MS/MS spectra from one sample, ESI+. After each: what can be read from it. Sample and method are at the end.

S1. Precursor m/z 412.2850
69.070 (8, C5H9+), 143.086 (10, C11H11+), 161.133 (7, C12H17+), 170.118 (17, C9H16NO2+), 182.118 (74, C10H16NO2+), 196.097 (11, C10H14NO3+), 196.134 (7, C11H18NO2+), 213.164 (16, C16H21+), 214.107 (100), 215.111 (7), 217.195 (9, C16H25+), 224.165 (7, C13H22NO2+), 225.164 (11, C17H21+), 231.174 (9, C16H23O+), 271.206 (12, C19H27O+), 384.290 (10, C25H38NO2+ loss of CO), 394.274 (29, C26H36NO2+ loss of H2O), 412.285 (63, precursor)
Interpretation: The ion is C26H38NO3+. Likely class: Prenol lipids. RT 7.2 min.

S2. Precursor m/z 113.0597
67.054 (2), 68.050 (3), 69.034 (63, C4H5O+ loss of C2H4O), 69.070 (3, C5H9+ loss of CO2), 70.029 (4), 79.054 (4), 95.049 (2), 96.008 (3), 96.081 (4), 113.060 (100, precursor)
Interpretation: [M+H-H2O]+ of C6H10O3; best candidate, uncertain: (Hydroxyethyl)methacrylate, C=C(C)C(=O)OCCO. RT 7.2 min.
Structure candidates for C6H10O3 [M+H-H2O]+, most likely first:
(Hydroxyethyl)methacrylate, C=C(C)C(=O)OCCO: 0.67
none of these: 0.33

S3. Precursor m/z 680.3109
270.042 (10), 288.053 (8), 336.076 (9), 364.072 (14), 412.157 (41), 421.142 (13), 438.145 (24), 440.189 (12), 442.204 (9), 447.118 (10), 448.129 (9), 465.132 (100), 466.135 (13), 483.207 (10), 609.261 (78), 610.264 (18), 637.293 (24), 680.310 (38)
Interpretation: Formula: undetermined. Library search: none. RT 7.4 min.

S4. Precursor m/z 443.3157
62.060 (25), 69.070 (100, C5H9+), 81.070 (39, C6H9+), 83.086 (50, C6H11+), 95.086 (37, C7H11+), 107.086 (27, C8H11+), 109.101 (25, C8H13+), 175.112 (25, C12H15O+), 196.097 (30), 201.164 (51, C15H21+), 202.167 (64), 284.266 (26), 285.270 (32), 341.324 (36), 342.327 (68, C25H42+•), 400.186 (27), 401.251 (35), 425.305 (50, C28H41O3+ loss of H2O)
Interpretation: The ion is C28H43O4+. A better scan would help confirm this. RT 7.4 min.

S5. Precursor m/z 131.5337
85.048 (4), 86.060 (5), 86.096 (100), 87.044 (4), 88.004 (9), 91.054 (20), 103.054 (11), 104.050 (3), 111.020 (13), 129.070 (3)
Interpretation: Formula: undetermined. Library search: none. RT 7.4 min.

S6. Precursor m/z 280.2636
55.055 (24, C4H7+), 57.070 (23, C4H9+), 67.054 (40, C5H7+), 69.070 (54, C5H9+), 81.070 (85, C6H9+), 83.086 (57, C6H11+), 95.086 (88, C7H11+), 97.101 (39, C7H13+), 109.101 (64, C8H13+), 121.101 (28), 123.117 (35, C9H15+), 133.101 (25, C10H13+), 135.117 (22, C10H15+), 147.117 (24, C11H15+), 161.133 (20), 245.227 (71, C18H29+ loss of H2O + NH3), 263.237 (99, C18H31O+ loss of NH3), 280.264 (100, precursor)
Interpretation: A weak lead: FA 18:2 amide, C18H33NO, [M+H]+. RT 7.5 min.

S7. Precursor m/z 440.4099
62.060 (16, C2H8NO+), 69.070 (9, C5H9+), 81.070 (12, C6H9+), 85.065 (9, C5H9O+), 102.091 (16, C5H12NO+), 105.070 (9, C8H9+), 107.086 (10, C8H11+), 145.101 (12, C11H13+), 178.086 (10), 196.097 (26), 201.164 (60, C15H21+), 283.263 (44, C18H35O2+), 300.290 (12, C18H38NO2+), 340.321 (70, C21H42NO2+), 341.324 (9), 382.238 (16), 400.248 (31), 440.410 (100, precursor)
Interpretation: Tentative composition C27H54NO3+. RT 7.5 min.
Structure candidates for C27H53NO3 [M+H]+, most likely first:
CCCCCCCCCCCCCCCC(=O)OCCN1C(C)(C)CC(O)CC1(C)C (in silico): 0.14
none of these: 0.86

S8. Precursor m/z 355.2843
67.054 (55, C5H7+), 69.070 (35, C5H9+), 81.070 (98, C6H9+), 83.086 (39, C6H11+), 95.086 (100, C7H11+), 97.101 (31, C7H13+), 107.086 (26, C8H11+), 109.101 (73, C8H13+), 121.101 (41), 123.117 (47, C9H15+), 133.101 (28, C10H13+), 135.117 (27, C10H15+), 149.133 (28, C11H17+), 161.132 (31, C12H17+), 163.148 (28, C12H19+), 245.226 (87, C18H29+), 263.237 (97, C18H31O+ loss of C3H8O3), 337.274 (67, C21H37O3+ loss of H2O)
Interpretation: Likely formula C21H38O4 ([M+H]+, ion C21H39O4+). RT 7.5 min.

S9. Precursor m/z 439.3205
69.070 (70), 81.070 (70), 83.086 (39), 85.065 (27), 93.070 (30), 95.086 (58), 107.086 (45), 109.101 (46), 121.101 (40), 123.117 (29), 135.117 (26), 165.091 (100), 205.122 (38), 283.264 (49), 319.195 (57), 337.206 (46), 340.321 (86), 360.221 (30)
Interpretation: Fragments with one fitting formula: 165.091 C10H13O2+, 135.117 C10H15+, 123.117 C9H15+, 109.101 C8H13+, 107.086 C8H11+, 95.086 C7H11+, 93.070 C7H9+, 85.065 C5H9O+, 83.086 C6H11+, 81.070 C6H9+, 69.070 C5H9+. Formula: undetermined. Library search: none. RT 7.5 min.

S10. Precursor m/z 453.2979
57.070 (7, C4H9+), 69.070 (22, C5H9+), 70.029 (5), 71.086 (4, C5H11+), 81.070 (9, C6H9+), 83.086 (12, C6H11+), 93.070 (5, C7H9+), 95.086 (14, C7H11+), 100.076 (15), 107.086 (10, C8H11+), 109.101 (5, C8H13+), 121.101 (7), 123.117 (4, C9H15+), 133.101 (6, C10H13+), 301.107 (9), 375.306 (4), 393.317 (5), 453.298 (100, precursor)
Interpretation: Tentative composition C27H42NaO4+. RT 7.5 min.

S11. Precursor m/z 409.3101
69.070 (13, C5H9+), 71.086 (74, C5H11+), 81.070 (9, C6H9+), 83.086 (6, C6H11+), 85.065 (20, C5H9O+), 95.086 (8, C7H11+), 99.081 (4), 107.086 (6, C8H11+), 109.101 (6, C8H13+), 123.117 (4, C9H15+), 145.101 (5, C11H13+), 155.143 (4), 171.081 (5, C12H11O+), 173.096 (100, C12H13O+), 174.100 (8), 213.127 (6, C15H17O+), 391.300 (7, C28H39O+ loss of H2O), 409.310 (66, precursor)
Interpretation: The ion is C28H41O2+. A better scan would help confirm this. RT 7.5 min.

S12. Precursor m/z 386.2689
81.070 (7, C6H9+), 95.086 (10, C7H11+), 107.086 (7, C8H11+), 121.101 (7), 145.101 (7, C11H13+), 170.118 (39, C9H16NO2+), 173.133 (26, C13H17+), 175.148 (8, C13H19+), 187.148 (12, C14H19+), 191.180 (14, C14H23+), 196.097 (10, C10H14NO3+), 196.133 (21, C11H18NO2+), 199.148 (7, C15H19+), 201.164 (6, C15H21+), 214.107 (78), 368.259 (49, C24H34NO2+ loss of H2O), 369.261 (8), 386.269 (100, precursor)
Interpretation: Likely formula C24H35NO3 ([M+H]+, ion C24H36NO3+). RT 7.6 min.

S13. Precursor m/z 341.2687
62.060 (24), 67.054 (35, C5H7+), 69.070 (41, C5H9+), 81.070 (63, C6H9+), 83.086 (46, C6H11+), 95.086 (66, C7H11+), 97.101 (41, C7H13+), 107.086 (18, C8H11+), 109.101 (38, C8H13+), 121.101 (36), 123.117 (25, C9H15+), 135.117 (28, C10H15+), 149.133 (26, C11H17+), 245.227 (22, C18H29+ loss of C2H8O4), 263.237 (51, C18H31O+ loss of C2H6O3), 280.264 (100), 281.267 (24), 323.258 (44, C20H35O3+ loss of H2O)
Interpretation: Likely formula C20H36O4 ([M+H]+, ion C20H37O4+). RT 7.6 min.

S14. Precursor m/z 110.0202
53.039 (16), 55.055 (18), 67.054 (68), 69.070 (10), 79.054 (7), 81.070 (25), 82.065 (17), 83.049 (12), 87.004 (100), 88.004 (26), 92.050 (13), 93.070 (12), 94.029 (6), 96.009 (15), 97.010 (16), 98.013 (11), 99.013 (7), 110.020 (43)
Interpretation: Probably not a sample metabolite as such: magnesium adduct ion, MgC2H4N3O+. A better scan would help confirm this. RT 7.6 min.

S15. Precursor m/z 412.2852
69.070 (12, C5H9+), 95.086 (7, C7H11+), 109.101 (5, C8H13+), 143.086 (10, C11H11+), 170.118 (17, C9H16NO2+), 182.118 (70, C10H16NO2+), 196.097 (10, C10H14NO3+), 196.134 (7), 213.164 (14, C16H21+), 214.107 (100), 215.111 (7), 217.195 (8, C16H25+), 224.166 (6, C13H22NO2+), 225.164 (10, C17H21+), 231.174 (9, C16H23O+), 384.290 (9, C25H38NO2+ loss of CO), 394.274 (26, C26H36NO2+ loss of H2O), 412.283 (56, precursor)
Interpretation: The ion is C26H38NO3+. Likely class: Prenol lipids. RT 7.7 min.

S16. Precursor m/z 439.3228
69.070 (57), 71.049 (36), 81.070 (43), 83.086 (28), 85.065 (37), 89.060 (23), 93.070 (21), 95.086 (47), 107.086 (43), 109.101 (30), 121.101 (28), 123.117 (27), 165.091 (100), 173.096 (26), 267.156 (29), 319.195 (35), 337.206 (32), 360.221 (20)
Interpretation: Fragments with one fitting formula: 165.091 C10H13O2+, 123.117 C9H15+, 109.101 C8H13+, 107.086 C8H11+, 95.086 C7H11+, 93.070 C7H9+, 89.060 C4H9O2+, 85.065 C5H9O+, 83.086 C6H11+, 81.070 C6H9+, 71.049 C4H7O+, 69.070 C5H9+. Commonly read as 89.060 (polyethylene glycol unit), though other structures fit. Formula: undetermined. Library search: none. RT 7.7 min.

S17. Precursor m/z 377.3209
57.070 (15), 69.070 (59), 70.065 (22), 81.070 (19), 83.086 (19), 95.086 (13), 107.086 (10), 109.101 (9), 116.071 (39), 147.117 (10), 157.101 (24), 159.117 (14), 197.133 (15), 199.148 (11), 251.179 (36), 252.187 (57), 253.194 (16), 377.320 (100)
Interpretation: Fragments with one fitting formula: 159.117 C12H15+, 157.101 C12H13+, 147.117 C11H15+, 116.071 C5H10NO2+, 109.101 C8H13+, 107.086 C8H11+, 95.086 C7H11+, 83.086 C6H11+, 81.070 C6H9+, 70.065 C4H8N+, 69.070 C5H9+, 57.070 C4H9+. Commonly read as 70.065 (proline immonium), though other structures fit. Formula: undetermined. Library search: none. RT 7.7 min.

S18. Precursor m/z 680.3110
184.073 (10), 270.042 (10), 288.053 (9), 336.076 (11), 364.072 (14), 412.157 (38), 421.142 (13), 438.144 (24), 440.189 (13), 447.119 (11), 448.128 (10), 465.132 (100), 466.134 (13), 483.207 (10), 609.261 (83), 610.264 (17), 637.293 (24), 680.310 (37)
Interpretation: Formula: undetermined. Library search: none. RT 7.7 min.

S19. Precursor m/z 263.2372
67.054 (40, C5H7+), 69.070 (12, C5H9+), 81.070 (63, C6H9+), 83.086 (12, C6H11+), 93.070 (15, C7H9+), 95.086 (63, C7H11+), 107.086 (13, C8H11+), 109.101 (42, C8H13+), 121.101 (16), 123.117 (23, C9H15+), 124.039 (10), 133.101 (15, C10H13+), 147.117 (14, C11H15+), 149.133 (10, C11H17+), 161.133 (11, C12H17+), 223.141 (17), 245.227 (28, C18H29+ loss of H2O), 263.237 (100, precursor)
Interpretation: The ion is C18H31O+. Likely class: Fatty Acyls. RT 7.8 min.

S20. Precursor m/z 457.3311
57.070 (21, C4H9+), 69.070 (100, C5H9+), 81.070 (51, C6H9+), 83.086 (44, C6H11+), 85.065 (59, C5H9O+), 87.044 (29, C4H7O2+), 93.070 (29, C7H9+), 95.086 (54, C7H11+), 107.086 (38, C8H11+), 109.101 (37, C8H13+), 111.081 (28, C7H11O+), 121.101 (39), 123.117 (29, C9H15+), 133.101 (23, C10H13+), 135.117 (23, C10H15+), 149.132 (25, C11H17+), 369.243 (32, C24H33O3+ loss of C5H12O), 439.326 (60)
Interpretation: The ion is C29H45O4+. A better scan would help confirm this. RT 7.9 min.
Structure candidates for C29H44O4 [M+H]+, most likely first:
Callystatin A, CCC(C=CC1CC=CC(=O)O1)=CC(C)CC=CC(C)=CC(C)C(=O)C(C)C(O)C(C)CC: 0.36
CC(=O)CCCC(C)C1CCC2(C)C3=C(C(=O)CC12C)C1(C)CCC(O)C(C)(C)C1CC3=O: 0.04
C=C(CCC(C)C1CCC2C3=C(C(=O)C(O)C21C)C1(C)CCC(O)C(C)C1CC3=O)C(C)C: 0.03
none of these: 0.57

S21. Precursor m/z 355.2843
67.054 (47, C5H7+), 69.070 (42, C5H9+), 81.070 (85, C6H9+), 83.086 (40, C6H11+), 90.055 (100), 95.086 (91, C7H11+), 97.101 (34, C7H13+), 107.086 (29, C8H11+), 109.101 (64, C8H13+), 121.101 (43), 123.117 (39, C9H15+), 135.117 (32, C10H15+), 161.133 (30, C12H17+), 214.108 (32), 245.227 (71, C18H29+), 263.237 (78, C18H31O+ loss of C3H8O3), 315.232 (33), 337.273 (44, C21H37O3+ loss of H2O)
Interpretation: The ion is C21H39O4+. RT 7.9 min.

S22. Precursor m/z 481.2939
69.070 (1), 355.224 (29, C21H32NaO3+), 356.228 (4), 396.250 (2), 463.283 (1), 481.292 (100, precursor)
Interpretation: Likely formula C28H42O5 ([M+Na]+, ion C28H42NaO5+). Likely class: Prenol lipids. RT 7.9 min.
Structure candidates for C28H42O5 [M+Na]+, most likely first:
Chaxine B, CC(C)C(C)C=CC(C)C1CCC2C(=CC(=O)OC3(C)CCC(O)CC3=O)C(=O)CCC21C: 0.30
CC(C)C(C)C=CC(C)C1CCC2C(=CC(=O)OC3CCC(C)(O)C(=O)C3)C(=O)CCC21C: 0.05
none of these: 0.65

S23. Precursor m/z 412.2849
69.070 (15, C5H9+), 95.086 (7, C7H11+), 97.065 (6, C6H9O+), 109.101 (6, C8H13+), 143.086 (10, C11H11+), 170.118 (16, C9H16NO2+), 182.118 (67, C10H16NO2+), 196.097 (11, C10H14NO3+), 196.134 (7, C11H18NO2+), 213.164 (15, C16H21+), 214.107 (100), 217.195 (9, C16H25+), 224.165 (6, C13H22NO2+), 225.164 (11, C17H21+), 231.174 (9, C16H23O+), 384.290 (9, C25H38NO2+ loss of CO), 394.274 (27, C26H36NO2+ loss of H2O), 412.285 (61, precursor)
Interpretation: The ion is C26H38NO3+. Likely class: Prenol lipids. RT 7.9 min.

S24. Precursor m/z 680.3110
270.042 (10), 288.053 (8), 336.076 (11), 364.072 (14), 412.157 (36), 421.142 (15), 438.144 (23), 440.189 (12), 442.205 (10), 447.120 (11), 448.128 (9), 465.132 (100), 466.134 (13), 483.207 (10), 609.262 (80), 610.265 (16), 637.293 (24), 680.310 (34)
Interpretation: Formula: undetermined. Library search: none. RT 7.9 min.

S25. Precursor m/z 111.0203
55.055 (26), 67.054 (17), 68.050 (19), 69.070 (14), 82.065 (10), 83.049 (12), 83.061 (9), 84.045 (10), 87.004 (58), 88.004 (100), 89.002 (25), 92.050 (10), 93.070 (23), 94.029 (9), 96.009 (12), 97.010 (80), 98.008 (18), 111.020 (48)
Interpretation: Formula: undetermined. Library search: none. RT 8.0 min.

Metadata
Sample origin: Alternaria
Acquired on: Q Exactive
Run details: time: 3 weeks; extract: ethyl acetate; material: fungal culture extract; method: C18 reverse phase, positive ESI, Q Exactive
Dataset: Chemical and Genetic Fungal Diversity
